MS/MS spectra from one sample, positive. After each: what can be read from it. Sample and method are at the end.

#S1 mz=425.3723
307.260   117 "C20H35O2+", 322.311   1000 "C21H40NO+", 323.312   145, 324.315   50
[M+H]+ of C25H48N2O3; probably CCCCCCCCC=CCCCCCCCC(=O)NCCC[N+](C)(C)CC(=O)O or a near isomer. Eluted at 472 s.
Ranked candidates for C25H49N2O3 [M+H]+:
CCCCCCCCC=CCCCCCCCC(=O)NCCC[N+](C)(C)CC(=O)O 70%
not listed 30%

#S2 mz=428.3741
309.280   1000 "C20H37O2+", 310.282   142, 428.373   125 "C25H50NO4+ precursor"
[M]+ of C25H50NO4; a weak lead is CCCCCCCCC=CCCCCCCCC(=O)OCC[N+](C)(CCO)CCO or something close to it. Eluted at 494 s.
Ranked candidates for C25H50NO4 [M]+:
CCCCCCCCC=CCCCCCCCC(=O)OCC[N+](C)(CCO)CCO 59%
not listed 41%

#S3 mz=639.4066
215.089   45 "C10H15O5+", 553.299   25 "C29H45O10+ loss of C6H14", 639.408   1000 "C35H59O10+ precursor"
Ion formula probably C35H59O10+. This scan alone may not settle the call. Eluted at 496 s.
Ranked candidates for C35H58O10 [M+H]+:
CCCCCCC1C(=O)OC(C)C(O)C=CC=CC=CC=CC=C(C)C(O)CC(O)CC(O)CC(O)CC(O)CC(O)CC1O 12%
not listed 88%

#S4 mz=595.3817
287.140   40 "C21H19O+", 509.271   41 "C27H41O9+ loss of C6H14", 595.381   1000 "C33H55O9+ precursor"
Ion formula probably C33H55O9+. This scan alone may not settle the call. Eluted at 497 s.

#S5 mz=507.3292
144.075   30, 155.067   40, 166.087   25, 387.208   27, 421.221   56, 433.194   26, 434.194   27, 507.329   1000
Ion formula probably C29H47O7+. This scan alone may not settle the call. Eluted at 500 s.

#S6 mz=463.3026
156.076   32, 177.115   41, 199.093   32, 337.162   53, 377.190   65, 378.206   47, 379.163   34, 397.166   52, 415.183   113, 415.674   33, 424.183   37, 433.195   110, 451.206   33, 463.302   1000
Ion formula probably C25H44NaO6+. This ion alone may not settle the call. Eluted at 501 s.

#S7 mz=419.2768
142.058   20, 240.118   22, 271.194   44, 287.194   30, 293.136   41 "C14H22NaO5+", 297.278   152 "C19H37O2+", 298.284   65, 299.287   43, 416.377   22, 419.277   1000 "C23H40NaO5+ precursor"
Ion formula probably C23H40NaO5+. This ion alone may not settle the call. Eluted at 504 s.

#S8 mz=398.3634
309.279   1000 "C20H37O2+ loss of C4H11NO", 310.281   246, 398.361   147 "C24H48NO3+ precursor"
[M]+ of C24H48NO3; a weak lead is CCCCCCCCC=CCCCCCCCC(=O)OCC[N+](C)(C)CCO or something close to it. Eluted at 505 s.
Ranked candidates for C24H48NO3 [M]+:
CCCCCCCCC=CCCCCCCCC(=O)OCC[N+](C)(C)CCO 58%
not listed 42%

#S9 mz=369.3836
324.327   1000 "C21H42NO+ loss of C2H7N", 325.330   159, 369.385   179 "C23H49N2O+ precursor"
[M+H]+ of C23H48N2O; probably Stearamidopropyl dimethylamine, CCCCCCCCCCCCCCCCCC(=O)NCCCN(C)C or a near isomer. Eluted at 506 s.
Ranked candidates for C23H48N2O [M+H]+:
Stearamidopropyl dimethylamine, CCCCCCCCCCCCCCCCCC(=O)NCCCN(C)C 80%
not listed 20%

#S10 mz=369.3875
324.329   1000 "C21H42NO+ loss of C2H7N", 325.331   267, 326.333   30, 369.386   248 "C23H49N2O+ precursor"
[M+H]+ of C23H48N2O; probably Stearamidopropyl dimethylamine, CCCCCCCCCCCCCCCCCC(=O)NCCCN(C)C or a near isomer. Eluted at 508 s.
Ranked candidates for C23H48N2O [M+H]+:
Stearamidopropyl dimethylamine, CCCCCCCCCCCCCCCCCC(=O)NCCCN(C)C 80%
not listed 20%

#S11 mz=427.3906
324.328   1000 "C21H42NO+", 325.330   220
[M+H]+ of C25H50N2O3; a weak lead is carboxymethyl-dimethyl-[3-(octadecanoylamino)propyl]azanium, CCCCCCCCCCCCCCCCCC(=O)NCCC[N+](C)(C)CC(=O)[O-] or something close to it. Eluted at 508 s.
Ranked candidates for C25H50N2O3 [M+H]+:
carboxymethyl-dimethyl-[3-(octadecanoylamino)propyl]azanium, CCCCCCCCCCCCCCCCCC(=O)NCCC[N+](C)(C)CC(=O)[O-] 69%
CC(C)CCCCCCCCCCCCCCC(=O)NCCC[N+](C)(C)CC(=O)[O-] 6%
not listed 25%

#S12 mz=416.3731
283.263   1000 "C18H35O2+", 284.265   188, 285.276   34, 297.276   47 "C19H37O2+", 315.223   70, 377.166   32, 416.376   104 "C24H50NO4+ precursor"
Ion formula probably C24H50NO4+. Eluted at 511 s.

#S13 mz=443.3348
309.280   150 "C20H37O2+", 310.280   37, 443.335   1000 "C23H48NaO6+ precursor"
Likely formula C23H48O6 ([M+Na]+, ion C23H48NaO6+). This ion alone may not settle the call. Eluted at 527 s.

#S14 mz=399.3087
311.294   384 "C20H39O2+ loss of CH5NaO3", 312.298   78, 399.308   1000 "C21H44NaO5+ precursor"
[M+Na]+ of C21H44O5; a weak lead is 2-[2-[2-(2-tridecan-7-yloxyethoxy)ethoxy]ethoxy]ethanol, CCCCCCC(CCCCCC)OCCOCCOCCOCCO or something close to it. This ion alone may not settle the call. Eluted at 546 s.

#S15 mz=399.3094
311.295   120 "C20H39O2+ loss of CH5NaO3", 312.297   23, 399.309   1000 "C21H44NaO5+ precursor"
[M+Na]+ of C21H44O5; a weak lead is 2-[2-[2-(2-tridecan-7-yloxyethoxy)ethoxy]ethoxy]ethanol, CCCCCCC(CCCCCC)OCCOCCOCCOCCO or something close to it. This ion alone may not settle the call. Eluted at 547 s.

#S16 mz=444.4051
311.295   1000 "C20H39O2+", 312.298   202, 313.304   40, 444.407   101 "C26H54NO4+ precursor"
Ion formula probably C26H54NO4+. Eluted at 560 s.
Ranked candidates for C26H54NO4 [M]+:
CCCCCCCCCCCCCCCCCC(=O)OCC[N+](C)(C)CCOCCO (in silico) 11%
not listed 89%

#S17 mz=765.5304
133.088   46, 283.263   47 "C18H35O2+", 765.533   1000 "C38H78NaO13+ precursor"
Ion formula probably C38H78NaO13+. This ion alone may not settle the call. Eluted at 560 s.

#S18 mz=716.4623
133.084   55 "C6H13O3+", 144.078   60, 175.102   55, 177.111   112 "C8H17O4+", 311.298   52 "C20H39O2+", 333.191   58, 716.461   1000 "C34H70NO12S+ precursor"
Ion formula probably C34H70NO12S+. This scan alone may not settle the call. Eluted at 586 s.

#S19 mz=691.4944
166.089   53, 311.295   71 "C20H39O2+", 691.494   1000 "C35H72NaO11+ precursor"
Likely formula C35H72O11 ([M+Na]+, ion C35H72NaO11+). This scan alone may not settle the call. Eluted at 589 s.
Ranked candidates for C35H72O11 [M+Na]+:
CCCCCCCCCCCCCCCOCCOCCOCCOCCOCCOCCOCCOCCOCCOCCO 32%
CCCCCCCCCCCCCOCCOCCOCCOCCOCCOCCOCCOCCOCCOCCOCC 6%
CCCCCCCCCCCCOCC(C)OCC(C)OCC(C)OCCOCCOCCOCCOCCOCCOCCO 3%
not listed 59%

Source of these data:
Species named by the depositors: Homo sapiens
Mass spectrometer: maXis
Health: no asthma
Material: child mattress dust
Data set: Mattress Dust
Tags: asthma
Repository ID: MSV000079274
